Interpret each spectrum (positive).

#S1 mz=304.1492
{"mzs": [304.1534,276.1027,229.1155,202.1263,201.1220,183.1112,175.1052,155.1190,127.1245,102.0549], "intensities": [46,8,50,15,100,8,10,10,8,8], "ion": ["","","","","C9H17N2O3+","C9H15N2O2+","","","","C4H8NO2+"]}
Assignment: Best ion formula, uncertain: C12H22N3O6+. Elutes at 101 s.
Chance of each structure for C12H21N3O6 [M+H]+: gamma-Glu-Val-Gly, CC(C)C(NC(=O)CCC(N)C(=O)O)C(=O)NCC(=O)O (12%) | Asp-Ile-Gly, CCC(C)C(NC(=O)C(N)CC(=O)O)C(=O)NCC(=O)O (7%) | Glu-Val-Gly, CC(C)C(NC(=O)C(N)CCC(=O)O)C(=O)NCC(=O)O (6%) | other (75%)

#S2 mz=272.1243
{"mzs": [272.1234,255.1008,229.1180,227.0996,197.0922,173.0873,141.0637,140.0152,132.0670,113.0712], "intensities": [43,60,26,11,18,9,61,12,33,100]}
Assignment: Precursor loses HNCO to 229.1180, C2H5NO2 to 197.0922. By mass alone: 113.0712 C5H9N2O+. Elutes at 92 s.

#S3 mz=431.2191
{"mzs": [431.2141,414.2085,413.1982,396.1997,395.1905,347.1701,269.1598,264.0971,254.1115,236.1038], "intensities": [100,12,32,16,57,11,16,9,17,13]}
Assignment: No confident match or formula. Elutes at 95 s.

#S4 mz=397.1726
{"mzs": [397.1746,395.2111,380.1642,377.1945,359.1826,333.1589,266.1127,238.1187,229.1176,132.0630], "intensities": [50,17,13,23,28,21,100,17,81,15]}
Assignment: Not annotated. Elutes at 129 s.

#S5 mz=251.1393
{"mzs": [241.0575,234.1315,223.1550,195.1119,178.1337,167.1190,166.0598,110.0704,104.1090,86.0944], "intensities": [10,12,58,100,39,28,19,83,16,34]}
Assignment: Best ion formula, uncertain: C13H19N2O3+. Elutes at 100 s.

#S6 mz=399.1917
{"mzs": [399.1907,346.0981,286.1384,240.1410,229.1181,205.0121,189.1260,171.0817,132.0656,86.0594], "intensities": [100,11,24,11,100,11,11,13,21,10], "ion": ["C22H27N2O5+ (precursor)","","","","C10H17N2O4+","","C13H17O+","","C5H10NO3+","C4H8NO+"]}
Assignment: Best ion formula, uncertain: C22H27N2O5+. Elutes at 87 s.

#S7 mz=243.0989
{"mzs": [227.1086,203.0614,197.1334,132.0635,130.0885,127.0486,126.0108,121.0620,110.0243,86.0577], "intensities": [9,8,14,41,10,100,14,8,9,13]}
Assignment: Best ion formula, uncertain: C13H16NaO3+. Another ion of the same compound would help confirm this. Some main peaks are unassigned, so the spectrum may be mixed. Elutes at 117 s.

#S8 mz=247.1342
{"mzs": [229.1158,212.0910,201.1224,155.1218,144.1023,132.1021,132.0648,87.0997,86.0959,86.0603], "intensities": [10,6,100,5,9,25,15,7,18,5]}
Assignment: Not annotated. Elutes at 108 s.

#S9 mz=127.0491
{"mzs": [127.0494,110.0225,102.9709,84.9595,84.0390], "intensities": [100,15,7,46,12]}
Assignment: Likely formula C5H6N2O2 ([M+H]+, ion C5H7N2O2+). Elutes at 115 s.

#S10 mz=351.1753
{"mzs": [333.1667,316.1559,315.1528,297.1436,269.1388,268.1380,267.1327,221.1314,189.1217,143.1224], "intensities": [33,13,100,20,11,22,92,9,45,11], "ion": ["","","C14H23N2O6+ (2 H2O lost)","C14H21N2O5+ (3 H2O lost)","","","C13H19N2O4+ (CH8O4 lost)","","C8H17N2O3+",""]}
Assignment: Likely formula C14H26N2O8 ([M+H]+, ion C14H27N2O8+). Elutes at 130 s.
Chance of each structure for C14H26N2O8 [M+H]+: CC(C)CC(NC(=O)CNCC(=O)C(O)C(O)C(O)CO)C(=O)O (in silico) (9%) | CC(C)CC(NC(=O)CNC(C=O)C(O)C(O)C(O)CO)C(=O)O (in silico) (8%) | other (83%)

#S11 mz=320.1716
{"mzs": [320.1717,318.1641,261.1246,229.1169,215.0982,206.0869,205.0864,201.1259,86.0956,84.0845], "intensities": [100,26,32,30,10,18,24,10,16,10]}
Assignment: By mass alone: 86.0956 C5H12N+. Commonly read as 86.0956 (leucine or isoleucine immonium), though other structures fit. Elutes at 88 s.

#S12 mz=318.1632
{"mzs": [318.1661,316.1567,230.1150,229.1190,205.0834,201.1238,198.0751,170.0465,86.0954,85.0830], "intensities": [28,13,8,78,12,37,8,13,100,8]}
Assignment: By mass alone: 86.0954 C5H12N+. Commonly read as 86.0954 (leucine or isoleucine immonium), though other structures fit. Elutes at 105 s.

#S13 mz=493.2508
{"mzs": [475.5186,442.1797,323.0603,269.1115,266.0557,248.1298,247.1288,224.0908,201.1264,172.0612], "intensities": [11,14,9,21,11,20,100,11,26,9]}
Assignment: The ion at 247.1288 would be the monomer if this is a proton-bound dimer. Elutes at 123 s.

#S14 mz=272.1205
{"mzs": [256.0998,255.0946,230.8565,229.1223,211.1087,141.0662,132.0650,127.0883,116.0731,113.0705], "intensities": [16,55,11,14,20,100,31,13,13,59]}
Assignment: By mass alone: 132.0650 C5H10NO3+, 113.0705 C5H9N2O+. Elutes at 116 s.

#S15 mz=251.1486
{"mzs": [251.1498,234.1217,223.1533,206.1264,205.1451,195.1116,178.1333,166.0625,110.0714,86.0977], "intensities": [100,2,5,2,1,14,4,5,8,2], "ion": ["C12H19N4O2+ (precursor)","C12H16N3O2+ (NH3 lost)","C11H19N4O+ (CO lost)","","","C10H15N2O2+ (C2H4N2 lost)","C10H16N3+ (C2H3NO2 lost)","","C5H8N3+",""]}
Assignment: Likely formula C12H18N4O2 ([M+H]+, ion C12H19N4O2+). Class: Carboxylic acids and derivatives. A better scan would help confirm this. Elutes at 93 s.
Chance of each structure for C12H18N4O2 [M+H]+: Cyclo(histidyl-leucyl), CC(C)CC1NC(=O)C(Cc2cnc[nH]2)NC1=O (30%) | other (70%)

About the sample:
Organism or sample type: Homo sapiens
MS platform: maXis impact HD
Preparation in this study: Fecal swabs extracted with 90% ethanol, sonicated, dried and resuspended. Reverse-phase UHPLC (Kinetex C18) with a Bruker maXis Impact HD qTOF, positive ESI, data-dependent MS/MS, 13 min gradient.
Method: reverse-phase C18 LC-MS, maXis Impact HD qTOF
Material: stool (fecal swab)
Extract: 90% ethanol-water
Title: American Gut Phase 1 - Metabolomics
Accession: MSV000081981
